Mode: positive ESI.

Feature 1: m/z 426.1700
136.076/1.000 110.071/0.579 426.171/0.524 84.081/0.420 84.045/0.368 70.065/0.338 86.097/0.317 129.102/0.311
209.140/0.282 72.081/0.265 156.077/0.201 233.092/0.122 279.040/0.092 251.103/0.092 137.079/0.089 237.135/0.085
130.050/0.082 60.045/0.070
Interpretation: Best ion formula, uncertain: C18H25N4O8+. The selected precursor is its M+1 isotope peak. Estimated probability 0.56. Eluted at 0.4 min.

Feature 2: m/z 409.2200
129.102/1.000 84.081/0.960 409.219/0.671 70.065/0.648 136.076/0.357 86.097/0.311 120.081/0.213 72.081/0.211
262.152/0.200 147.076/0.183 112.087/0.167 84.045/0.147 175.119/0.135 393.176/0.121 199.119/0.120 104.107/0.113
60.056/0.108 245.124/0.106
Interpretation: Tentatively Arg-Ser-Phe, NC(N)=NCCCC(N)C(=O)NC(CO)C(=O)NC(Cc1ccccc1)C(=O)O or a related isomer (C18H28N6O5, [M+H]+). Estimated probability 0.63. Eluted at 0.4 min.
Candidates for C18H28N6O5 [M+H]+, with the chance of each: Arg-Ser-Phe, NC(N)=NCCCC(N)C(=O)NC(CO)C(=O)NC(Cc1ccccc1)C(=O)O, p=63%; none of these, p=37%
Peak assignments: 70.065 C4H8N+; 72.081 C4H10N+; 84.045 C4H6NO+; 84.081 C5H10N+; 86.097 C5H12N+; 104.107 C5H14NO+; 112.087 C5H10N3+; 120.081 C8H10N+; 129.102 C6H13N2O+; 136.076 C8H10NO+; 147.076 C5H11N2O3+; 175.119 C6H15N4O2+; 199.119 C8H15N4O2+; 245.124 C9H17N4O4+; 262.152 C9H20N5O4+; 409.219 C18H29N6O5+ precursor

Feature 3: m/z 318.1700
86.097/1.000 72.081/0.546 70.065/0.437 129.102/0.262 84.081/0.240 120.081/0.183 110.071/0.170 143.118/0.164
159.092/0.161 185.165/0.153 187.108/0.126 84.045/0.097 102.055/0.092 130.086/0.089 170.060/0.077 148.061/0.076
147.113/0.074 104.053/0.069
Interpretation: Low-mass fragments fit 159.092 C10H11N2+, 148.061 C5H10NO4+, 147.113 C6H15N2O2+, 143.118 C7H15N2O+, 130.086 C6H12NO2+, 129.102 C6H13N2O+, 120.081 C8H10N+, 110.071 C5H8N3+, 102.055 C4H8NO2+, 86.097 C5H12N+, 84.081 C5H10N+, 84.045 C4H6NO+, 72.081 C4H10N+, 70.065 C4H8N+. Possible markers: 159.092 (tryptophan immonium), 120.081 (phenylalanine immonium), 110.071 (histidine immonium). Formula: undetermined. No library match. Eluted at 0.4 min.

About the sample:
Source: Mus musculus
Instrument: Q Exactive
Material: stomach
Method: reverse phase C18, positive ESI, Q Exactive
Extract: methanol-water (1:1)
Data set: ABX 3D Mouse Plates 1-16
Keywords: 3DMouse
Repository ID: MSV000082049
